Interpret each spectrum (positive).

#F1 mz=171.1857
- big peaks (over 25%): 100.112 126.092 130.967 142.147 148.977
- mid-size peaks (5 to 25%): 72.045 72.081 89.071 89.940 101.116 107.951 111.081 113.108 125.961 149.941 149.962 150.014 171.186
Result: Likely formula C10H22N2 ([M+H]+, ion C10H23N2+). Some main peaks are unassigned, so the spectrum may be mixed. Observed at 1.6 min.

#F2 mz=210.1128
- big peaks (over 25%): 96.044 [C5H6NO+ loss of C6H10O2] 182.082 [C9H12NO3+ loss of C2H4] 210.113 [precursor]
- mid-size peaks (5 to 25%): 70.065 [C4H8N+ loss of C7H8O3] 80.948 86.097 [C5H12N+ loss of C6H4O3] 89.060 126.092 [C7H12NO+ loss of C4H4O2] 128.969 136.076 [C8H10NO+ loss of C3H6O2] 149.060 [C9H9O2+ loss of C2H7NO] 151.039 [C8H7O3+ loss of C3H9N] 151.075 [C9H11O2+ loss of C2H5NO] 152.070 [C8H10NO2+ loss of C3H6O] 165.102 175.097 193.931 195.077
Result: Best ion formula, uncertain: C11H16NO3+. A better scan would help confirm this. Observed at 1.6 min.

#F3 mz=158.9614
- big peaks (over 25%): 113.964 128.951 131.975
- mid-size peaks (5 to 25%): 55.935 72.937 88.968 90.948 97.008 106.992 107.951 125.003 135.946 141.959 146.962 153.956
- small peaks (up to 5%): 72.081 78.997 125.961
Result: Reads as inorganic or metal-containing ion. Observed at 1.5 min.

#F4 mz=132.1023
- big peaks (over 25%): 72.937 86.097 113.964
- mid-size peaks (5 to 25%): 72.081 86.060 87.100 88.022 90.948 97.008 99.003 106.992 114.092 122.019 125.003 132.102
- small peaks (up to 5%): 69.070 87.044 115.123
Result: Likely formula C6H13NO2 ([M+H]+, ion C6H14NO2+). Some main peaks are unassigned, so the spectrum may be mixed. Observed at 1.6 min.

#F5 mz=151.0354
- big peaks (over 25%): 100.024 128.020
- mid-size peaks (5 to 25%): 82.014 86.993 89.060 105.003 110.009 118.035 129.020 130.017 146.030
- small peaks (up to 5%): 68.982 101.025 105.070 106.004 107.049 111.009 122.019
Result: Probably not a sample metabolite as such: magnesium adduct ion, MgC5H7N2O2+. Observed at 1.8 min.

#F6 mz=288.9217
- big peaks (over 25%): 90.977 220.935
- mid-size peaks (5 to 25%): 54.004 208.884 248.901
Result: Reads as inorganic or metal-containing ion. Observed at 1.6 min.

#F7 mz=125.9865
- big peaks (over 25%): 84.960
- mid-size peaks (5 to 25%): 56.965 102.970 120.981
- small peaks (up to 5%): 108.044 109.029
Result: Probably not a sample metabolite as such: calcium adduct ion, CaC3H4NO2+. Observed at 1.8 min.

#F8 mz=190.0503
- big peaks (over 25%): 162.055 [C9H8NO2+ loss of CO] 190.050 [precursor]
- mid-size peaks (5 to 25%): 105.963 116.967 120.081 121.967 123.965 128.020 139.983 146.061 [C9H8NO+ loss of CO2] 163.059 166.988 167.978 173.081
- small peaks (up to 5%): 51.036 51.998 133.922 149.966
Result: Likely Kynurenic acid, O=C(O)c1cc(=O)c2ccccc2[nH]1 (C10H7NO3, [M+H]+). A better scan would help confirm this. Observed at 1.5 min.
Candidates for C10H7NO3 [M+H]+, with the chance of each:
  Kynurenic acid, O=C(O)c1cc(=O)c2ccccc2[nH]1, p=0.76
  something else, p=0.24

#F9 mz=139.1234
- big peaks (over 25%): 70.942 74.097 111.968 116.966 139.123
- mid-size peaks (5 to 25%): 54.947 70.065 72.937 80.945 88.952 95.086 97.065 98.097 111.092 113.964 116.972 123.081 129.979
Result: Best ion formula, uncertain: C8H15N2+. The call may need more than this one scan. Some main peaks are unassigned, so the spectrum may be mixed. Observed at 1.8 min.

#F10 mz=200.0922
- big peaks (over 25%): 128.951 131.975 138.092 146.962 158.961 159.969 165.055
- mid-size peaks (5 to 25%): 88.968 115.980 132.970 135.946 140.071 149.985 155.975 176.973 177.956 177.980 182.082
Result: Best ion formula, uncertain: C9H14NO4+. A better scan would help confirm this. Some main peaks are unassigned, so the spectrum may be mixed. Observed at 1.7 min.

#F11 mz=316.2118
- big peaks (over 25%): 70.065 [C4H8N+] 157.097 159.065 [C7H11O4+ loss of C9H19NO] 216.123 [C10H18NO4+ loss of C6H12O] 316.212 [precursor]
- mid-size peaks (5 to 25%): 57.070 [C4H9+] 60.045 [C2H6NO+] 72.081 [C4H10N+] 84.081 [C5H10N+] 85.065 [C5H9O+] 86.096 [C5H12N+] 102.091 [C5H12NO+] 176.092 [C7H14NO4+ loss of C9H16O] 185.093 193.847 217.127 229.155 258.932
Result: Likely formula C16H29NO5 ([M+H]+, ion C16H30NO5+). Observed at 1.4 min.
Candidates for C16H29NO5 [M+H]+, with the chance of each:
  COC(=O)CCC(=O)OCCN1C(C)(C)CC(O)CC1(C)C, p=0.38
  C=C(CC(=O)OC)OOCCN1C(C)(C)CC(O)CC1(C)C, p=0.13
  CC1(C)CC(O)CC(C)(C)N1CCOC(=O)CCCC(=O)O (in silico), p=0.04
  something else, p=0.45

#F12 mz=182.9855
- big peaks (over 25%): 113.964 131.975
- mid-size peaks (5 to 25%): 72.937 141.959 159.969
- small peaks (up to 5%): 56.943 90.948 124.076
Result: Reads as inorganic or metal-containing ion. Observed at 1.8 min.

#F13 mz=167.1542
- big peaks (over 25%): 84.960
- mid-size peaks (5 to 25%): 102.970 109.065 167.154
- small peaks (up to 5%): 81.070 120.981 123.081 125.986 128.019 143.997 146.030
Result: Best ion formula, uncertain: C10H19N2+. The call may need more than this one scan. Some main peaks are unassigned, so the spectrum may be mixed. Observed at 1.4 min.

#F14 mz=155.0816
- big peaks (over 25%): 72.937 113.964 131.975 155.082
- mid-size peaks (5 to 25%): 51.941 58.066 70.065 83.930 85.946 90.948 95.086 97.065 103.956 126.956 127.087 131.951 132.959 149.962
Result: Likely formula C7H10N2O2 ([M+H]+, ion C7H11N2O2+). Some main peaks are unassigned, so the spectrum may be mixed. Observed at 1.4 min.

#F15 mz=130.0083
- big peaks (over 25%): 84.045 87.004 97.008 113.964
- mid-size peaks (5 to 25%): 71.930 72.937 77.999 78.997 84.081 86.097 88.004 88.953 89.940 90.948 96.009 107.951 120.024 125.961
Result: Unassigned. Observed at 1.3 min.

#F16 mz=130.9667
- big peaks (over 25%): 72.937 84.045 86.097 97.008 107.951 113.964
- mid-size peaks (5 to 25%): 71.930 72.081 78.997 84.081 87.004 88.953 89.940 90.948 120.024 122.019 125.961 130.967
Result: Probably not a sample metabolite as such: iron adduct ion, FeC2H5NO2+. Observed at 1.7 min.

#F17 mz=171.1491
- big peaks (over 25%): 89.071 [C3H9N2O+ loss of C6H10] 100.112 [C6H14N+ loss of C3H5NO] 130.967 142.147 148.977 171.149 [precursor]
- mid-size peaks (5 to 25%): 72.045 [C3H6NO+ loss of C6H13N] 72.081 [C4H10N+ loss of C5H9NO] 84.960 88.953 89.940 107.950 111.081 [C7H11O+ loss of C2H8N2] 113.107 [C6H13N2+ loss of C3H6O] 126.092 [C7H12NO+ loss of C2H7N] 149.941 149.962 150.014
Result: Likely formula C9H18N2O ([M+H]+, ion C9H19N2O+). Observed at 1.7 min.

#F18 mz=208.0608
- big peaks (over 25%): 162.055 [C9H8NO2+ loss of CH2O2]
- mid-size peaks (5 to 25%): 70.065 84.960 163.059 184.970 203.939 208.061 [precursor]
- small peaks (up to 5%): 65.898 67.886 87.044 105.879 123.945 125.986 143.997 149.018 177.055 181.097 185.928
Result: Best ion formula, uncertain: C10H10NO4+. A better scan would help confirm this. Observed at 1.9 min.

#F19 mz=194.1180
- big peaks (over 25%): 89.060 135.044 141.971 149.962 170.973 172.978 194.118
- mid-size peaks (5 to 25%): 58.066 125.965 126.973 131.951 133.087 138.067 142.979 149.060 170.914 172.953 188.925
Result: Ion formula C11H16NO2+; adduct and structure open. A better scan would help confirm this. Observed at 1.5 min.

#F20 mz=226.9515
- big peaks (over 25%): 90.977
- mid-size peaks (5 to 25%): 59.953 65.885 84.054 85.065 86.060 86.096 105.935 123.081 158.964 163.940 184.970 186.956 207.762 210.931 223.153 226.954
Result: Probably not a sample metabolite as such: salt cluster ion, C3HO4F3Na3+. Observed at 1.6 min.

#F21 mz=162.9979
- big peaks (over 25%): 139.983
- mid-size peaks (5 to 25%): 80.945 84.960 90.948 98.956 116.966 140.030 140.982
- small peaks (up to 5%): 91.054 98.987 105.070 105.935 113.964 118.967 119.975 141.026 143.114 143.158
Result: Reads as inorganic or metal-containing ion. Observed at 1.8 min.

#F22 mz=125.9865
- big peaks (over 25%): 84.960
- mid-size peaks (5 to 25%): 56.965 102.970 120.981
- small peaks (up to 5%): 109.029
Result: Probably not a sample metabolite as such: calcium adduct ion, CaC3H4NO2+. Observed at 1.5 min.

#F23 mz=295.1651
- big peaks (over 25%): 136.076 [C8H10NO+ loss of C7H13NO3]
- mid-size peaks (5 to 25%): 80.948 86.097 [C5H12N+] 90.977 119.049 [C8H7O+ loss of C7H16N2O3] 137.080 237.160 [C13H21N2O2+ loss of C2H2O2]
- small peaks (up to 5%): 111.949 121.065 132.103 158.964 212.789 219.150 244.886 255.869 266.755 288.094 295.166 [precursor]
Result: [M+H]+ of C15H22N2O4; probably H-Tyr-Ile-OH, CCC(C)C(NC(=O)C(N)Cc1ccc(O)cc1)C(=O)O or a near isomer. Class: Carboxylic acids and derivatives. Observed at 1.4 min.

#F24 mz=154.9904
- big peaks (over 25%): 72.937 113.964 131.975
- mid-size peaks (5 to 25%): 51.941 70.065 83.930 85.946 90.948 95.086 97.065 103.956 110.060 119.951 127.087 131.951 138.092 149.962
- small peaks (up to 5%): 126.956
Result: Reads as inorganic or metal-containing ion. Observed at 1.8 min.

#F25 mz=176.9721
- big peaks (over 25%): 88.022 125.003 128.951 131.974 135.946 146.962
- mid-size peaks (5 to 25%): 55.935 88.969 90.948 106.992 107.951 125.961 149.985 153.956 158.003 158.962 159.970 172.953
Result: Reads as inorganic or metal-containing ion. Observed at 1.8 min.
